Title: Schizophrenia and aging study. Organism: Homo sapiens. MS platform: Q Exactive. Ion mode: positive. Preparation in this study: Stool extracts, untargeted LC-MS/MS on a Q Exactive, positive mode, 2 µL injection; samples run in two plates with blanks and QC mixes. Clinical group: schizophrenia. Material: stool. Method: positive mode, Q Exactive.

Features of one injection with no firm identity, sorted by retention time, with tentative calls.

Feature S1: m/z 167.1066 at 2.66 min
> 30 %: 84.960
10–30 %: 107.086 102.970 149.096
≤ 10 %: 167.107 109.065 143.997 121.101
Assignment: Likely formula C10H14O2 ([M+H]+, ion C10H15O2+). Much of the strong signal is not assigned to this ion.

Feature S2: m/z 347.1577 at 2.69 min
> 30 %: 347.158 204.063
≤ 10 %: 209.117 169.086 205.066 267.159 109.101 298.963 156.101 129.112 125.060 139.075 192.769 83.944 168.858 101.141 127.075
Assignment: Best ion formula, uncertain: C16H24N2NaO5+. A better scan would help confirm this. Confidence 0.73.
Annotated peaks: 347.158 precursor | 267.159 C15H23O4+ (CHN2NaO lost) | 209.117 C12H17O3+ | 204.063 C9H11NNaO3+ | 169.086 C9H13O3+ | 156.101 C8H14NO2+ | 139.075 C8H11O2+ | 127.075 C7H11O2+ | 125.060 C7H9O2+ | 109.101 C8H13+

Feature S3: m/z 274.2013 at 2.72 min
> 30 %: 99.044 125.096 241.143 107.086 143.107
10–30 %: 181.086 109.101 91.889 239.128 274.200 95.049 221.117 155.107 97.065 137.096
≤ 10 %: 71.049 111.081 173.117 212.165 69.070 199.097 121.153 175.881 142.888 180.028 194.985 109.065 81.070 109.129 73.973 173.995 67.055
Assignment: Likely formula C14H24O4 ([M+NH4]+, ion C14H28NO4+). Confidence 0.78.
Annotated peaks: 274.200 precursor | 212.165 C12H22NO2+ (C2H6O2 lost) | 173.117 C9H17O3+ | 155.107 C9H15O2+ | 143.107 C8H15O2+ | 137.096 C9H13O+ | 125.096 C8H13O+ | 111.081 C7H11O+ | 109.101 C8H13+ | 109.065 C7H9O+ | 107.086 C8H11+ | 99.044 C5H7O2+ | 97.065 C6H9O+ | 95.049 C6H7O+ | 81.070 C6H9+ | 71.049 C4H7O+ | 69.070 C5H9+ | 67.055 C5H7+

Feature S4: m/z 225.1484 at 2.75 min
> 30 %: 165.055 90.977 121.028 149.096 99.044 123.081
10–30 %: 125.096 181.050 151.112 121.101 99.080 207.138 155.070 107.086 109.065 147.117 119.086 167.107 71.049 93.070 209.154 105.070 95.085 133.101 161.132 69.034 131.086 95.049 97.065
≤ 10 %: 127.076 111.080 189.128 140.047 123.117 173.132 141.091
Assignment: Likely formula C13H20O3 ([M+H]+, ion C13H21O3+). Confidence 0.83.
Annotated peaks: 207.138 C13H19O2+ (H2O lost) | 189.128 C13H17O+ (2 H2O lost) | 167.107 C10H15O2+ (C3H6O lost) | 161.132 C12H17+ (CH2O2 + H2O lost) | 155.070 C8H11O3+ (C5H10 lost) | 151.112 C10H15O+ (C3H6O2 lost) | 149.096 C10H13O+ (C3H8O2 lost) | 147.117 C11H15+ (C2H6O3 lost) | 141.091 C8H13O2+ (C5H8O lost) | 133.101 C10H13+ (C3H8O3 lost) | 131.086 C10H11+ (C3H10O3 lost) | 127.076 C7H11O2+ (C6H10O lost) | 125.096 C8H13O+ | 123.117 C9H15+ | 123.081 C8H11O+ | 121.101 C9H13+ | 121.028 C7H5O2+ | 119.086 C9H11+ | 111.080 C7H11O+ | 109.065 C7H9O+ | 107.086 C8H11+ | 105.070 C8H9+ | 99.080 C6H11O+ | 99.044 C5H7O2+ | 97.065 C6H9O+ | 95.085 C7H11+ | 95.049 C6H7O+ | 93.070 C7H9+ | 71.049 C4H7O+ | 69.034 C4H5O+

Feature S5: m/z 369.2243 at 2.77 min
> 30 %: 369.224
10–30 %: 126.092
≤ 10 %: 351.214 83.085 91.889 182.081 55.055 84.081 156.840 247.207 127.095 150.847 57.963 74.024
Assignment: Mass differences fit H2O to 351.214. Low-mass fragments fit 126.092 C7H12NO+, 84.081 C5H10N+, 83.085 C6H11+, 74.024 C2H4NO2+, 55.055 C4H7+. Formula: undetermined. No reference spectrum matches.

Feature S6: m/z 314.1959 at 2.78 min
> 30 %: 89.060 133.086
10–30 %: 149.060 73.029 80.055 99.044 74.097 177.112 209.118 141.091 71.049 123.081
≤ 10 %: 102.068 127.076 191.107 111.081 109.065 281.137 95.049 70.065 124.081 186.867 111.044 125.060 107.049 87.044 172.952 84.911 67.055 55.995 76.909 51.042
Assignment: Likely formula C16H24O5 ([M+NH4]+, ion C16H28NO5+). Confidence 0.90.
Annotated peaks: 209.118 C12H17O3+ | 177.112 C8H17O4+ | 149.060 C9H9O2+ | 141.091 C8H13O2+ | 133.086 C6H13O3+ | 127.076 C7H11O2+ | 125.060 C7H9O2+ | 123.081 C8H11O+ | 111.081 C7H11O+ | 111.044 C6H7O2+ | 109.065 C7H9O+ | 107.049 C7H7O+ | 99.044 C5H7O2+ | 95.049 C6H7O+ | 89.060 C4H9O2+ | 87.044 C4H7O2+ | 73.029 C3H5O2+ | 71.049 C4H7O+ | 67.055 C5H7+

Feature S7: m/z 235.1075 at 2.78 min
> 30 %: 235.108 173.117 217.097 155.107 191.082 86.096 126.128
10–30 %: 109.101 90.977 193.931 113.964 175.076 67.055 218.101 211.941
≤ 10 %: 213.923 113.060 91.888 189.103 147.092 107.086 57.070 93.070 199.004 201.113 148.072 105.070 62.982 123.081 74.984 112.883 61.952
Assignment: The ion is C12H15N2O3+. A better scan would help confirm this.

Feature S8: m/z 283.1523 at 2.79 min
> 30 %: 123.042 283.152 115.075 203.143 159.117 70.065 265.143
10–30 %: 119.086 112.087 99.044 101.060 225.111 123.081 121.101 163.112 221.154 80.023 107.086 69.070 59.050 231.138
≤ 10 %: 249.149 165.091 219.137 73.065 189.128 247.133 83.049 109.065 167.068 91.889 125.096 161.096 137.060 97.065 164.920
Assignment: Mass differences fit H2O to 265.143. Low-mass fragments fit 163.112 C11H15O+, 159.117 C12H15+, 125.096 C8H13O+, 123.081 C8H11O+, 121.101 C9H13+, 119.086 C9H11+, 115.075 C6H11O2+, 112.087 C5H10N3+, 109.065 C7H9O+, 107.086 C8H11+, 101.060 C5H9O2+, 99.044 C5H7O2+, 97.065 C6H9O+, 83.049 C5H7O+, 73.065 C4H9O+, 70.065 C4H8N+, 69.070 C5H9+, 59.050 C3H7O+. Often a marker: 70.065 (proline immonium); isomers are possible. Formula: undetermined. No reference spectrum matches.

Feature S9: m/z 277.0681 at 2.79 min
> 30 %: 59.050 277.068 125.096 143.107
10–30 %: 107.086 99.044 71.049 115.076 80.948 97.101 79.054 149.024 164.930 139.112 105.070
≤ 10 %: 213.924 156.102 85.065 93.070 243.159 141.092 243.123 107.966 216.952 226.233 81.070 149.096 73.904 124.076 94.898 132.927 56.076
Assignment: Best ion formula, uncertain: C12H14NaO6+. Another ion of the same compound would help confirm this. Confidence 0.57.
Annotated peaks: 277.068 precursor | 149.096 C10H13O+ | 149.024 C8H5O3+ | 141.092 C8H13O2+ | 125.096 C8H13O+ | 115.076 C6H11O2+ | 107.086 C8H11+ | 105.070 C8H9+ | 99.044 C5H7O2+ | 93.070 C7H9+ | 85.065 C5H9O+ | 81.070 C6H9+ | 79.054 C6H7+ | 71.049 C4H7O+ | 59.050 C3H7O+

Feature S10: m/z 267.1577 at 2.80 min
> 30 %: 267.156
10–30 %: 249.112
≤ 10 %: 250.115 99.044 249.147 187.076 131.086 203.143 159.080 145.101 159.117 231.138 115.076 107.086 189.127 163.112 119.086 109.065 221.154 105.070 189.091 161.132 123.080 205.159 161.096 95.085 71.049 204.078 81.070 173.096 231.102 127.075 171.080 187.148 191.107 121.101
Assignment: Mass differences fit H2O to 249.147, 2 H2O to 231.138, CH2O2 + H2O to 203.143. Low-mass fragments fit 163.112 C11H15O+, 161.132 C12H17+, 159.117 C12H15+, 145.101 C11H13+, 131.086 C10H11+, 127.075 C7H11O2+, 123.080 C8H11O+, 119.086 C9H11+, 115.076 C6H11O2+, 109.065 C7H9O+, 107.086 C8H11+, 105.070 C8H9+, 99.044 C5H7O2+, 95.085 C7H11+, 81.070 C6H9+, 71.049 C4H7O+. Formula: undetermined. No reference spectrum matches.

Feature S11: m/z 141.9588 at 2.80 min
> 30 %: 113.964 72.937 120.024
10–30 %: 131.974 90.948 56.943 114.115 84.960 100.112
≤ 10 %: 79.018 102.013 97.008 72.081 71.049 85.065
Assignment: Likely inorganic or metal-containing ion. Confidence 0.80.

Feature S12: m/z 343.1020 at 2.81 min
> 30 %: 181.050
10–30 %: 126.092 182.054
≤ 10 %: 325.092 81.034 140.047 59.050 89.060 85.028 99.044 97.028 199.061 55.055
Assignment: Tentatively COc1cc(C(=O)OCC2OC(O)C(O)C(O)C2O)cc(OC)c1O or a related isomer (C15H20O10, [M+H-H2O]+). Confidence 0.58.
Structure candidates for C15H20O10 [M+H-H2O]+, most likely first: 0.58 COc1cc(C(=O)OCC2OC(O)C(O)C(O)C2O)cc(OC)c1O | 0.04 Benzoic acid + 1O, 2MeO, O-Hex, COc1cc(C(=O)OC2OC(CO)C(O)C(O)C2O)cc(OC)c1O | 0.38 not listed
Annotated peaks: 325.092 C15H17O8+ (H2O lost) | 199.061 C9H11O5+ | 181.050 C9H9O4+ | 99.044 C5H7O2+ | 97.028 C5H5O2+ | 89.060 C4H9O2+ | 85.028 C4H5O2+ | 81.034 C5H5O+ | 59.050 C3H7O+ | 55.055 C4H7+

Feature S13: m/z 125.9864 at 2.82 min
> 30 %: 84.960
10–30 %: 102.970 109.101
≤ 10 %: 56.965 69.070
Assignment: Probably not a sample metabolite as such: calcium adduct ion, CaC3H4NO2+. Confidence 0.79.

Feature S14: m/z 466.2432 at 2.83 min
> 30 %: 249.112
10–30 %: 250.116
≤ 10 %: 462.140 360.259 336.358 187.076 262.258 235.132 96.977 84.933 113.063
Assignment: Best ion formula, uncertain: C24H36NO8+. A better scan would help confirm this. Confidence 0.76.
Annotated peaks: 249.112 C14H17O4+ | 235.132 C14H19O3+ | 187.076 C12H11O2+

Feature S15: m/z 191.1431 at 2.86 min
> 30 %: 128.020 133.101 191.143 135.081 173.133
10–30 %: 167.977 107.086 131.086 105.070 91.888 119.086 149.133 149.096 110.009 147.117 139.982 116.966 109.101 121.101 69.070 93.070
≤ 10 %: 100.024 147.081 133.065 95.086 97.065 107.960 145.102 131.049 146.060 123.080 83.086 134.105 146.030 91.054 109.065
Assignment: The ion is C13H19O+. Confidence 0.99.
Annotated peaks: 191.143 precursor | 173.133 C13H17+ (H2O lost) | 149.133 C11H17+ (C2H2O lost) | 149.096 C10H13O+ (C3H6 lost) | 147.117 C11H15+ (C2H4O lost) | 147.081 C10H11O+ (C3H8 lost) | 145.102 C11H13+ (C2H6O lost) | 135.081 C9H11O+ (C4H8 lost) | 133.101 C10H13+ (C3H6O lost) | 133.065 C9H9O+ (C4H10 lost) | 131.086 C10H11+ (C3H8O lost) | 123.080 C8H11O+ (C5H8 lost) | 121.101 C9H13+ (C4H6O lost) | 119.086 C9H11+ (C4H8O lost) | 109.101 C8H13+ (C5H6O lost) | 109.065 C7H9O+ (C6H10 lost) | 107.086 C8H11+ (C5H8O lost) | 105.070 C8H9+ (C5H10O lost) | 97.065 C6H9O+ (C7H10 lost) | 95.086 C7H11+ (C6H8O lost) | 93.070 C7H9+ (C6H10O lost) | 91.054 C7H7+ | 83.086 C6H11+ | 69.070 C5H9+

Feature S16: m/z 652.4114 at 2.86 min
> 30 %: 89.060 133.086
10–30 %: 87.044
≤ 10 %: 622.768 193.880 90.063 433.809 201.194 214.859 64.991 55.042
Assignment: [M+NH4]+ of C28H58O15, probably HO-PEG14-OH, OCCOCCOCCOCCOCCOCCOCCOCCOCCOCCOCCOCCOCCOCCO. Likely class: Organooxygen compounds. Confidence 0.83.
Structure candidates for C28H58O15 [M+NH4]+, most likely first: 0.83 HO-PEG14-OH, OCCOCCOCCOCCOCCOCCOCCOCCOCCOCCOCCOCCOCCOCCO | 0.17 not listed
Annotated peaks: 133.086 C6H13O3+ | 89.060 C4H9O2+ | 87.044 C4H7O2+
